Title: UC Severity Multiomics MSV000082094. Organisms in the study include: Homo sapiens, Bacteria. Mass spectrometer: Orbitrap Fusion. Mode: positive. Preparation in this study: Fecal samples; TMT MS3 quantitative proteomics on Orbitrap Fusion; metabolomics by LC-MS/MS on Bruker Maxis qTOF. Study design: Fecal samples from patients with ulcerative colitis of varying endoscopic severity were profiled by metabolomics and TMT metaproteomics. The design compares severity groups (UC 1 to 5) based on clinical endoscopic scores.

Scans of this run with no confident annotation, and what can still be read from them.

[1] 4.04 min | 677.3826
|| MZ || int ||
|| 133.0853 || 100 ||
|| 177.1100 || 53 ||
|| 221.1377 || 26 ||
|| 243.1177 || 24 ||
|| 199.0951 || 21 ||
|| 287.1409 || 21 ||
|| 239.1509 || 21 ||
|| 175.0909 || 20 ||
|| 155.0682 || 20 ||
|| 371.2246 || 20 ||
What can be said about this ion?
No formula scored well. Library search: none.

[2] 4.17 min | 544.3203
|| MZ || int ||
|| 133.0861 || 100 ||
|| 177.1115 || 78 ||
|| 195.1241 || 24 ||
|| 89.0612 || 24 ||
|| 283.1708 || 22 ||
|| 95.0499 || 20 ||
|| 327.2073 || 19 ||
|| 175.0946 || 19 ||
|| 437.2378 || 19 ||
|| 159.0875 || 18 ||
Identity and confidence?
By mass alone: 133.0861 C6H13O3+, 95.0499 C6H7O+. No formula scored well. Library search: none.

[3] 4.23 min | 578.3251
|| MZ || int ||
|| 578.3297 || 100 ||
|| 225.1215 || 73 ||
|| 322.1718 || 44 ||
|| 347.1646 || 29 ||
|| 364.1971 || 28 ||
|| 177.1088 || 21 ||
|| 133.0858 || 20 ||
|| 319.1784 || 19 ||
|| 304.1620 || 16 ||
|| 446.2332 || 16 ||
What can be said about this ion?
No formula scored well. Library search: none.

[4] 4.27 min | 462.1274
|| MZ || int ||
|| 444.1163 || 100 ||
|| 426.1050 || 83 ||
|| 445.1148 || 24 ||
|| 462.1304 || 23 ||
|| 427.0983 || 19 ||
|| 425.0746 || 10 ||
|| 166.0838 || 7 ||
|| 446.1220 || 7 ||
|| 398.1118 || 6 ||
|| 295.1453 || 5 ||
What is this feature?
Neutral losses: H2O to 444.1163, 2 H2O to 426.1050. Tentative formulas, best first: C21H21FN3O8+ (74% of fragment height). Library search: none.

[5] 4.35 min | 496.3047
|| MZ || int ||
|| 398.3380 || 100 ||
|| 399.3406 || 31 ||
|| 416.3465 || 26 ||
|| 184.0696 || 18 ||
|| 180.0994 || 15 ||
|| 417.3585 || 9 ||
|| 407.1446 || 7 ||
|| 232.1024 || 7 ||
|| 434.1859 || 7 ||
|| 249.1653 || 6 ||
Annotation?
Best ion formula, uncertain: C27H46NO5S+. Likely class: Steroids and steroid derivatives.
Peaks:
398.3380 C27H44NO+ loss of H2O4S
249.1653 C16H25S+

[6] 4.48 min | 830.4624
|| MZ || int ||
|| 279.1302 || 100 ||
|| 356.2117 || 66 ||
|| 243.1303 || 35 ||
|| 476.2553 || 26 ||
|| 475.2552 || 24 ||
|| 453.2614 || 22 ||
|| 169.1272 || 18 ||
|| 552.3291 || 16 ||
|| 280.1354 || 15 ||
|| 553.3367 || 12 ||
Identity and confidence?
Best ion formula, uncertain: C41H64N7O11+.
Peaks:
243.1303 C6H19N4O6+

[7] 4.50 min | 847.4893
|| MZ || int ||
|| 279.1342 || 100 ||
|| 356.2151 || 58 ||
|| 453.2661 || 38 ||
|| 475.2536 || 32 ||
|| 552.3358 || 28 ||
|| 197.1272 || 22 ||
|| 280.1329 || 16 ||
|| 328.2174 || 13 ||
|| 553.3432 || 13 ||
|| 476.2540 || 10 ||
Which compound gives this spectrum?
Best ion formula, uncertain: C41H67N8O11+. Another ion of the same compound would help confirm this.
Peaks:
328.2174 C11H30N5O6+
197.1272 C10H17N2O2+

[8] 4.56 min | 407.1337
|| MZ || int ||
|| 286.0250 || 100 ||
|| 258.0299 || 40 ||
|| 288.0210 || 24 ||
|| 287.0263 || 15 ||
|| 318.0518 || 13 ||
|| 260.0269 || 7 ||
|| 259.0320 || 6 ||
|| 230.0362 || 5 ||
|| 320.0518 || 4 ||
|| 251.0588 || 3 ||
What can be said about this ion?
Amlodipine metabolite M9, CCOC(=O)c1c(COCCN)nc(C)c(C(=O)OC)c1-c1ccccc1Cl; C20H23ClN2O5, [M+H]+. No standard was run. Some main peaks are unassigned, so the spectrum may be mixed.

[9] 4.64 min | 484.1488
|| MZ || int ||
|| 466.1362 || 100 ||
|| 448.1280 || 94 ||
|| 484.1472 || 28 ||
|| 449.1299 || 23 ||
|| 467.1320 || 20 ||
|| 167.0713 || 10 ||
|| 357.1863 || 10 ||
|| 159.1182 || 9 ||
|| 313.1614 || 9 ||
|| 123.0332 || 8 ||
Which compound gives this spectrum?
Neutral losses: 2 H2O to 448.1280. No formula scored well. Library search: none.

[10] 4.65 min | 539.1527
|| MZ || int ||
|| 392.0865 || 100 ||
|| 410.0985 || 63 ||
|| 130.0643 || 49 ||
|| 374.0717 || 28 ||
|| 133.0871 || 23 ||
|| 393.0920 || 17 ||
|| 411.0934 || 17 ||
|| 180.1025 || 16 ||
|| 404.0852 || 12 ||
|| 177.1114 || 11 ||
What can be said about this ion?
By mass alone: 130.0643 C9H8N+. No formula scored well. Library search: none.

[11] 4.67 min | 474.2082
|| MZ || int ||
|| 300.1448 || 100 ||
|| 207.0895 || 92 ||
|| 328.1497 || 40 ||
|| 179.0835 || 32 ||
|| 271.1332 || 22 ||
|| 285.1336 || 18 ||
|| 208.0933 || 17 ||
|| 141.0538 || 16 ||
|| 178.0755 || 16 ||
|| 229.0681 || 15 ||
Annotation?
Tentatively Valeryl-4-hydroxyvalsartan, CC(O)CCC(=O)N(Cc1ccc(-c2ccccc2-c2nn[nH]n2)cc1)C(C(=O)O)C(C)C (C24H29N5O4, [M+Na]+). Likely class: Carboxylic acids and derivatives.
Ranked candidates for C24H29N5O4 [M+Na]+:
69% Valeryl-4-hydroxyvalsartan, CC(O)CCC(=O)N(Cc1ccc(-c2ccccc2-c2nn[nH]n2)cc1)C(C(=O)O)C(C)C
31% something else
Peaks:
271.1332 C17H19O3+
229.0681 C9H10N4NaO2+
141.0538 C7H9O3+

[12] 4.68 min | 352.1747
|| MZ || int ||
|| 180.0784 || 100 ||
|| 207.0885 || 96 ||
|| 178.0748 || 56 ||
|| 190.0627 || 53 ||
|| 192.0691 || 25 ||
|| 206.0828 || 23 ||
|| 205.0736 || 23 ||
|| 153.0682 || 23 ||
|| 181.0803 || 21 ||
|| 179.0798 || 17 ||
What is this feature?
No formula scored well. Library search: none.

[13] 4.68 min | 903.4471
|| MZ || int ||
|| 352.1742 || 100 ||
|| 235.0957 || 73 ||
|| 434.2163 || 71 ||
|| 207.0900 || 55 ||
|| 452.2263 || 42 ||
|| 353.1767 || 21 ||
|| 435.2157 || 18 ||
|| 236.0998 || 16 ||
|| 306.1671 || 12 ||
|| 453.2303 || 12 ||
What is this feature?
Best ion formula, uncertain: C48H59N10O8+. Likely class: Carboxylic acids and derivatives. Another ion of the same compound would help confirm this.
Peaks:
207.0900 C14H11N2+

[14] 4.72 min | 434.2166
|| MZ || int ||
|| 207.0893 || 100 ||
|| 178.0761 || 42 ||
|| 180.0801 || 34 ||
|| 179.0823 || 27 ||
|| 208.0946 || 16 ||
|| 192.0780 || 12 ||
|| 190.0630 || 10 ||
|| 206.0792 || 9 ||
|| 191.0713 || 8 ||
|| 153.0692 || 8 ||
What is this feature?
The ion is C24H28N5O3+. Likely class: Carboxylic acids and derivatives.
Ranked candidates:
30% Valeryl-4-hydroxyvalsartan, CC(O)CCC(=O)N(Cc1ccc(-c2ccccc2-c2nn[nH]n2)cc1)C(C(=O)O)C(C)C as [M+H-H2O]+
14% C=CCCC(=O)N(Cc1ccc(-c2ccccc2-c2nn[nH]n2)cc1)C(C(=O)O)C(C)C as [M+H]+
56% something else
Peaks:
207.0893 C14H11N2+
206.0792 C11H12NO3+
192.0780 C11H12O3+•
190.0630 C14H8N+
180.0801 C13H10N+
178.0761 C14H10+•
153.0692 C12H9+

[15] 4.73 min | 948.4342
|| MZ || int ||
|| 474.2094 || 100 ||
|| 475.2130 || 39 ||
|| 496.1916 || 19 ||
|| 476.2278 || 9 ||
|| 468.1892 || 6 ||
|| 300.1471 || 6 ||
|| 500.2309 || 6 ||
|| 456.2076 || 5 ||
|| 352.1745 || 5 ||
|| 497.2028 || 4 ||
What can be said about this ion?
Ion C48H58N11O10+, likely [2M+NH4]+ of C24H27N5O5; structure open. Likely class: Carboxylic acids and derivatives. Another ion of the same compound would help confirm this.
Peaks:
300.1471 C20H18N3+

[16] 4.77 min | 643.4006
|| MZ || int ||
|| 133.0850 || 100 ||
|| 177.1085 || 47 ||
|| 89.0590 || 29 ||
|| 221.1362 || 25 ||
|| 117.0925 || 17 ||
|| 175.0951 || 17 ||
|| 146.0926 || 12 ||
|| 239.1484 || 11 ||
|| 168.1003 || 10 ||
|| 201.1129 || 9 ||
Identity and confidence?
By mass alone: 89.0590 C4H9O2+. No formula scored well. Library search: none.

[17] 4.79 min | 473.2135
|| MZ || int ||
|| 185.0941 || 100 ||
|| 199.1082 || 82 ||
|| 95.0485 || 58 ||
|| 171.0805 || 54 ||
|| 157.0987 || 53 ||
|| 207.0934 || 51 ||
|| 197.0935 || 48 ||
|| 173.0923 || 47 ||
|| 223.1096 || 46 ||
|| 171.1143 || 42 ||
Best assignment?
Best ion formula, uncertain: C26H33O8+.
Peaks:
223.1096 C16H15O+
185.0941 C13H13O+
171.0805 C12H11O+
95.0485 C6H7O+

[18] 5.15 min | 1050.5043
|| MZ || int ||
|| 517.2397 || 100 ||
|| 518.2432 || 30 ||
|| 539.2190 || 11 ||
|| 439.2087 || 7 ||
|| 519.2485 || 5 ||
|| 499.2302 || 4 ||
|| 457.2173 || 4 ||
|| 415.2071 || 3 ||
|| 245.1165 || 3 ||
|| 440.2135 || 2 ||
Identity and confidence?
Best ion formula, uncertain: C56H76NO18+. Another ion of the same compound would help confirm this.
Peaks:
517.2397 C28H37O9+
439.2087 C26H31O6+

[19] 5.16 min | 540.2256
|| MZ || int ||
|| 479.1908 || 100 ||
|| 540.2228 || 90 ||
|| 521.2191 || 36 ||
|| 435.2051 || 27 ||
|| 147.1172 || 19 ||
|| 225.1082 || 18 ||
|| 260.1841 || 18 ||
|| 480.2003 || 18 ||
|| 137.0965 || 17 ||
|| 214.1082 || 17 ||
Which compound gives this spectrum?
By mass alone: 147.1172 C11H15+, 137.0965 C9H13O+. No formula scored well. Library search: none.

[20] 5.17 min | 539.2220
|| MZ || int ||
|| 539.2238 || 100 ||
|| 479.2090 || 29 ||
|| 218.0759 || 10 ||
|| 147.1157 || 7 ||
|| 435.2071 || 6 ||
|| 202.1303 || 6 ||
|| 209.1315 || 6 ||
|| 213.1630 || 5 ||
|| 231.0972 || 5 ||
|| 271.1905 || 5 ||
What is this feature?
The ion is C28H36NaO9+. Another ion of the same compound would help confirm this.

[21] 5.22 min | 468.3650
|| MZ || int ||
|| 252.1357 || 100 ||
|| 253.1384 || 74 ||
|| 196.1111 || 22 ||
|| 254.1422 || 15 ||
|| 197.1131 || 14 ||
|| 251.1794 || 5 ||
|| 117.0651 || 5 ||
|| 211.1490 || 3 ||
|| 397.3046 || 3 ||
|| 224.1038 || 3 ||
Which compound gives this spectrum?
Best ion formula, uncertain: C27H50NO5+.

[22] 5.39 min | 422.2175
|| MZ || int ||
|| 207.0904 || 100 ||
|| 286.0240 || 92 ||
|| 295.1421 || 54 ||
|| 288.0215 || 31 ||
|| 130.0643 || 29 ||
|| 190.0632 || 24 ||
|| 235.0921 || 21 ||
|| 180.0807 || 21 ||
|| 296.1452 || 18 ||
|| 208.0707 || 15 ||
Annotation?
[M+H]+ of C23H27N5O3; a weak lead is CCCC(=O)N(Cc1ccc(-c2ccccc2-c2nn[nH]n2)cc1)C(C(=O)O)C(C)C or something close to it. Likely class: Carboxylic acids and derivatives.
Ranked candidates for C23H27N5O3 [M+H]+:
40% CCCC(=O)N(Cc1ccc(-c2ccccc2-c2nn[nH]n2)cc1)C(C(=O)O)C(C)C
3% CCCCN(Cc1ccc(-c2ccccc2-c2nn[nH]n2)cc1)C(=O)C(CC)C(=O)O
57% something else
Peaks:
295.1421 C18H19N2O2+
208.0707 C9H10N3O3+
207.0904 C14H11N2+
190.0632 C14H8N+
180.0807 C13H10N+
130.0643 C9H8N+

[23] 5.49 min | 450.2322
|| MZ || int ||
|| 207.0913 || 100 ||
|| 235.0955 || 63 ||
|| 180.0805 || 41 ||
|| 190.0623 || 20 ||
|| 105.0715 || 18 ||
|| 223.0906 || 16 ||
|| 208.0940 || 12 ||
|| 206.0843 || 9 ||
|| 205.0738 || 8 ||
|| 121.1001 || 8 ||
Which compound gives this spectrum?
Best ion formula, uncertain: C22H28N9O2+.
Peaks:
235.0955 C14H11N4+
207.0913 C14H11N2+
205.0738 C14H9N2+
180.0805 C13H10N+
121.1001 C9H13+

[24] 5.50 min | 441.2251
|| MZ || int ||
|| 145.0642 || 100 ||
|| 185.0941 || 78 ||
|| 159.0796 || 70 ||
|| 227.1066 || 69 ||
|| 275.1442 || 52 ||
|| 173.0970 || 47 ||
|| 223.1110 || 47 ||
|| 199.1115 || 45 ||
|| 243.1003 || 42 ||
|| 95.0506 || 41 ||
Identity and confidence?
No formula scored well. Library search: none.

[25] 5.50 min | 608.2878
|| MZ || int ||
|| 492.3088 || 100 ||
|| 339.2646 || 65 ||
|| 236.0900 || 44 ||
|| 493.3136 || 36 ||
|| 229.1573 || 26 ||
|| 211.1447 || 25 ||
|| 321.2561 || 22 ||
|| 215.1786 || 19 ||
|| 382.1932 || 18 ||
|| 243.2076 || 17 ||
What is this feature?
Ion C31H46NO9S+, likely [M+H]+ of C31H45NO9S; structure open. A better scan would help confirm this.
Ranked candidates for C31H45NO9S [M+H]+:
16% CC(CCC(=O)Nc1ccc(O)c(C(=O)O)c1)C1CCC2C3CCC4CC(OS(=O)(=O)O)CCC4(C)C3CC(O)C12C (in silico)
84% something else
Peaks:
492.3088 C28H46NO4S+
382.1932 C24H30O2S+•
339.2646 C24H35O+
321.2561 C24H33+
236.0900 C12H14NO4+
229.1573 C16H21O+
215.1786 C16H23+

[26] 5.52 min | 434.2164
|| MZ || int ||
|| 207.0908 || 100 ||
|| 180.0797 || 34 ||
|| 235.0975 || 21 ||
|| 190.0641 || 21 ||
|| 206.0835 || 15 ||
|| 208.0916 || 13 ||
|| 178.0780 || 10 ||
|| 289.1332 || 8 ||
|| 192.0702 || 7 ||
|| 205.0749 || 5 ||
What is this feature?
The ion is C24H28N5O3+.
Ranked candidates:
30% Valeryl-4-hydroxyvalsartan, CC(O)CCC(=O)N(Cc1ccc(-c2ccccc2-c2nn[nH]n2)cc1)C(C(=O)O)C(C)C as [M+H-H2O]+
27% C=CCCC(=O)N(Cc1ccc(-c2ccccc2-c2nn[nH]n2)cc1)C(C(=O)O)C(C)C as [M+H]+
43% something else
Peaks:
289.1332 C19H17N2O+
235.0975 C14H11N4+
207.0908 C14H11N2+
206.0835 C14H10N2+•
205.0749 C14H9N2+
190.0641 C14H8N+
180.0797 C13H10N+
178.0780 C14H10+•

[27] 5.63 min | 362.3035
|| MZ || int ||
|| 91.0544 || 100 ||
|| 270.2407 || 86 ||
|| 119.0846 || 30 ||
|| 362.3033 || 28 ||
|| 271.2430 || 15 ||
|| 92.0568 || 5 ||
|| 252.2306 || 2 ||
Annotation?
[M]+ of C23H40NO2; a weak lead is C[N+](C)(CCCCCCCCCCCCCC(=O)O)Cc1ccccc1 or something close to it.
Ranked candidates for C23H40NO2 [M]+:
59% C[N+](C)(CCCCCCCCCCCCCC(=O)O)Cc1ccccc1
3% Benzyl-(1-ethoxycarbonyl-undecyl)-dimethyl-ammonium, CCCCCCCCCCC(C(=O)OCC)[N+](C)(C)Cc1ccccc1
38% something else
Peaks:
362.3033 C23H40NO2+ (precursor)
270.2407 C16H32NO2+ loss of C7H8
119.0846 C9H11+
91.0544 C7H7+

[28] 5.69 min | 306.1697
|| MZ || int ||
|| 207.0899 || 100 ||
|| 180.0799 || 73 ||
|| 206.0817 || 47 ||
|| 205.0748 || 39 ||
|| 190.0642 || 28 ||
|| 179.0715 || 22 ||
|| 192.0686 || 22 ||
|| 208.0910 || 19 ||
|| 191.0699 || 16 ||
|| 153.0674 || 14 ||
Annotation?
Ion C18H20N5+, likely [M+H]+ of C18H19N5; structure open. Likely class: Benzene and substituted derivatives.
Peaks:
207.0899 C14H11N2+ loss of C4H9N3
206.0817 C14H10N2+•
205.0748 C14H9N2+
192.0686 C13H8N2+•
190.0642 C14H8N+
180.0799 C13H10N+
179.0715 C13H9N+•

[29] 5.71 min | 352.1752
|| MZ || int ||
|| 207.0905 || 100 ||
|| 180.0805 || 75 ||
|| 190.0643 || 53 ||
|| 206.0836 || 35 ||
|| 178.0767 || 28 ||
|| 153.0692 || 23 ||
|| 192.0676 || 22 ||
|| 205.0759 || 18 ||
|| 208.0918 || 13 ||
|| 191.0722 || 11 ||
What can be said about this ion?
[M+H]+ of C19H21N5O2; a weak lead is CC(C)C(NCc1ccc(-c2ccccc2-c2nn[nH]n2)cc1)C(=O)O or something close to it.
Ranked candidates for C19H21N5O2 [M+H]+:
37% CC(C)C(NCc1ccc(-c2ccccc2-c2nn[nH]n2)cc1)C(=O)O
63% something else
Peaks:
207.0905 C14H11N2+
206.0836 C14H10N2+•
205.0759 C14H9N2+
192.0676 C13H8N2+•
191.0722 C14H9N+•
190.0643 C14H8N+
180.0805 C13H10N+
178.0767 C14H10+•
153.0692 C12H9+

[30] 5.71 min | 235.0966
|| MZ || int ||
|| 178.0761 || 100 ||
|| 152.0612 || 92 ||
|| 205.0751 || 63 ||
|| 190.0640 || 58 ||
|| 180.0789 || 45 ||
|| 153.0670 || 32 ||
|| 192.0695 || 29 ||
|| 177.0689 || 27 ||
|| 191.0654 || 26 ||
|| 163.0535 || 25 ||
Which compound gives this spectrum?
Ion C14H11N4+, likely [M+H]+ of C14H10N4; structure open.

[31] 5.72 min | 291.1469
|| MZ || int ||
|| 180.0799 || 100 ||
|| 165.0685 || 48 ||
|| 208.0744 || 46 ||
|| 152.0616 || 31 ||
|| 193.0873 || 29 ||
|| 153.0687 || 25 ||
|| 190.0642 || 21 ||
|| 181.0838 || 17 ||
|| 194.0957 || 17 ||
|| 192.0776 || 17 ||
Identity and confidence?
Tentative formulas, best first: C19H19N2O+ (73% of fragment height). If right, neutral C19H18N2O, [M+H]+. If C19H19N2O+: fragment formulas: 208.0744 C14H10NO+, 194.0957 C14H12N+, 190.0642 C14H8N+, 180.0799 C13H10N+, 165.0685 C13H9+, 153.0687 C12H9+. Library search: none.

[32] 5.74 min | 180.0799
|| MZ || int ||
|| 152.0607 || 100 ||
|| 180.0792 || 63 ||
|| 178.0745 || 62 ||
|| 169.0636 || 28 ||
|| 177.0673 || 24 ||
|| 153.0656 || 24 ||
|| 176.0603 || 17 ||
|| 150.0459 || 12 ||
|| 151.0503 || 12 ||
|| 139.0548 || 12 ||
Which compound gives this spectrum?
The ion is C13H10N+.

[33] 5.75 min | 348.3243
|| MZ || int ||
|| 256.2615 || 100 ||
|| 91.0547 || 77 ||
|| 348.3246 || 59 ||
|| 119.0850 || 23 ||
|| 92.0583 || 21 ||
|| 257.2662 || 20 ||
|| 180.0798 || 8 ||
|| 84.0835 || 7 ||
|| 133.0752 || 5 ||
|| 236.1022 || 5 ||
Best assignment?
Ion C23H42NO+, likely [M]+ of C23H42NO; structure open. Likely class: Benzene and substituted derivatives.
Ranked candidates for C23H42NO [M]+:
16% CCCCCCCCCCCCC(O)C[N+](C)(C)Cc1ccccc1 (in silico)
84% something else
Peaks:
348.3246 C23H42NO+ (precursor)
256.2615 C16H34NO+ loss of C7H8
119.0850 C9H11+
91.0547 C7H7+

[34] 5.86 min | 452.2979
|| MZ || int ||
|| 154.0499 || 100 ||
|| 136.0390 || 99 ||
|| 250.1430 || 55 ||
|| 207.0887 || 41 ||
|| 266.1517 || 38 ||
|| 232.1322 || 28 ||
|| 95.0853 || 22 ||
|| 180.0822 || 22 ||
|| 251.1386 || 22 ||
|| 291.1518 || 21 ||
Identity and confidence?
Best ion formula, uncertain: C25H42NO6+.
Peaks:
266.1517 C15H22O4+•
250.1430 C14H20NO3+
232.1322 C14H18NO2+
207.0887 C11H13NO3+•
154.0499 C7H8NO3+
95.0853 C7H11+
